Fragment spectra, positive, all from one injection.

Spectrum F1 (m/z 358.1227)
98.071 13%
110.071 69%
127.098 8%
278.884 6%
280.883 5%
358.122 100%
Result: Candidate ion formulas, none certain: C18H20N3O3S+, score 0.49; C26H16NO+, score 0.21. tR 7.8 min.

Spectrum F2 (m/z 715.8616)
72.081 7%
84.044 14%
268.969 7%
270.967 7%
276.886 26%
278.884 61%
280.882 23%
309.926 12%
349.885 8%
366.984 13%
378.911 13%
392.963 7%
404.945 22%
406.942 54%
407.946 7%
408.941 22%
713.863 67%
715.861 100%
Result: Fragments with one fitting formula: 84.044 C4H6NO+, 72.081 C4H10N+. tR 7.8 min.

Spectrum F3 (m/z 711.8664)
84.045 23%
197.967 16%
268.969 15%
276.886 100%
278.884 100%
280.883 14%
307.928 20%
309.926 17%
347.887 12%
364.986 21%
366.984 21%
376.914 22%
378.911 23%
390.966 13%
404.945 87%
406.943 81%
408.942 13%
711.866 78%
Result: Fragments with one fitting formula: 84.045 C4H6NO+. tR 7.8 min.

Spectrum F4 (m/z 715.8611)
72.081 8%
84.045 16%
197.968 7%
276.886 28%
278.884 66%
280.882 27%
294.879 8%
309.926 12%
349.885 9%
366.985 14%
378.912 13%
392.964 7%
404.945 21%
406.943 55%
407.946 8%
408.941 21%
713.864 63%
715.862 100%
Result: Fragments with one fitting formula: 84.045 C4H6NO+, 72.081 C4H10N+. tR 7.8 min.

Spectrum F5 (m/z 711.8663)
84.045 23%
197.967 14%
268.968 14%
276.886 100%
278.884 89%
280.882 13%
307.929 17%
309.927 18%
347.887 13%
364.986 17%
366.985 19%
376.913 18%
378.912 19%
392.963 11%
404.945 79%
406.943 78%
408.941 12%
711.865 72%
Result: Fragments with one fitting formula: 84.045 C4H6NO+. tR 7.8 min.

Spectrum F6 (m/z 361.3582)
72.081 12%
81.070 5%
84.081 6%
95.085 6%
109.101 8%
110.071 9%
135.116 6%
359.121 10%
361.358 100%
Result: Likely formula C24H44N2 ([M+H]+, ion C24H45N2+). This scan alone may not settle the call. tR 7.8 min.
Peaks: 72.081: C4H10N+; 81.070: C6H9+; 84.081: C5H10N+; 95.085: C7H11+; 109.101: C8H13+; 135.116: C10H15+; 361.358: C24H45N2+ (precursor)

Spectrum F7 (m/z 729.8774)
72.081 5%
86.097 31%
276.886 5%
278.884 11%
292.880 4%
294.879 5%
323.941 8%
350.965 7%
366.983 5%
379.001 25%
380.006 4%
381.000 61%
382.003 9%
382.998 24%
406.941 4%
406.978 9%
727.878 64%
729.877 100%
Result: Fragments with one fitting formula: 86.097 C5H12N+, 72.081 C4H10N+. tR 7.9 min.

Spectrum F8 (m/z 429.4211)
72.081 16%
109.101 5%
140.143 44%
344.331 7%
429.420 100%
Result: Tentatively CC(C)=CCNCCCCN(CC=C(C)C)CC1C(C)=CCC2C(C)(C)CCCC12C (C29H52N2, [M+H]+). This scan alone may not settle the call. tR 7.9 min.
Peaks: 72.081: C4H10N+; 109.101: C8H13+; 140.143: C9H18N+; 344.331: C24H42N+; 429.420: C29H53N2+ (precursor)
Candidates for C29H52N2 [M+H]+, with the chance of each: CC(C)=CCNCCCCN(CC=C(C)C)CC1C(C)=CCC2C(C)(C)CCCC12C 67%; not listed 33%

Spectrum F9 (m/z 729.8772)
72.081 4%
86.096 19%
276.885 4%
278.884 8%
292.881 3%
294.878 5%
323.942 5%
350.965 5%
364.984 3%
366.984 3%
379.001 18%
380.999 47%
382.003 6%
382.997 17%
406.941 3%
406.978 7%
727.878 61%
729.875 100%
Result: Fragments with one fitting formula: 86.096 C5H12N+, 72.081 C4H10N+. tR 7.9 min.

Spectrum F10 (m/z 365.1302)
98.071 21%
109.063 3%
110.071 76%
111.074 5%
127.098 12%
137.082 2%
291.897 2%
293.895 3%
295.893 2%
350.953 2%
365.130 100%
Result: Candidate ion formulas, none certain: C21H21N2O2S+, score 0.18. tR 8.0 min.

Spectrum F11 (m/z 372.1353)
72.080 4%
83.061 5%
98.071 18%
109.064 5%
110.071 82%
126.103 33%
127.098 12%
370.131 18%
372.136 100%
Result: Fragments with one fitting formula: 83.061 C4H7N2+. Candidate ion formulas, none certain: C22H18N3O3+, score 0.16; C19H19FN3O4+, score 0.08. tR 8.0 min.

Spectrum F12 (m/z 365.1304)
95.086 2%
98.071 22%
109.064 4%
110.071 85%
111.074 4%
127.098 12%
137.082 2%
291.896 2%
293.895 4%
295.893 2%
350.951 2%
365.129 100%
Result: Candidate ion formulas, none certain: C21H21N2O2S+, score 0.18; C12H21N4O9+, score 0.12; C21H18FN2O3+, score 0.08. tR 8.1 min.

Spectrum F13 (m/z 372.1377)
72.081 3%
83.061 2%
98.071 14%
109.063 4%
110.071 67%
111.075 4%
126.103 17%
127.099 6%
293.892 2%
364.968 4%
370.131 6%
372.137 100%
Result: Candidate ion formulas, none certain: C19H22N3O3S+, score 0.70. Top candidate: [M+H]+ of C19H21N3O3S. If C19H22N3O3S+: assigned ions: 126.103 C6H12N3+, 110.071 C5H8N3+, 98.071 C4H8N3+, 72.081 C4H10N+. tR 8.1 min.

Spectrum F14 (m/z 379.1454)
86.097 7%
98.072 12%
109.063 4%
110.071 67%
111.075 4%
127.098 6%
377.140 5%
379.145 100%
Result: Fragments with one fitting formula: 86.097 C5H12N+. Candidate ion formulas, none certain: C13H23N4O9+, score 0.10; C25H19N2O2+, score 0.09. tR 8.1 min.

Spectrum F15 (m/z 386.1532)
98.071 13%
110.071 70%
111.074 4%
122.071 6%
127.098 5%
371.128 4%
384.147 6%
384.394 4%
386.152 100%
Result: Candidate ion formulas, none certain: C20H24N3O3S+, score 0.66. Top candidate: [M+H]+ of C20H23N3O3S. If C20H24N3O3S+: peaks explained: 122.071 C6H8N3+, 110.071 C5H8N3+, 98.071 C4H8N3+. tR 8.1 min.

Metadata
Sample origin: Pseudoceratina (sponge)
Material: frozen sponge tissue
Setting: Solomon Islands
Method: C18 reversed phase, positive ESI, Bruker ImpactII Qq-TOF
Extract: dichloromethane-methanol (1:1)
Title: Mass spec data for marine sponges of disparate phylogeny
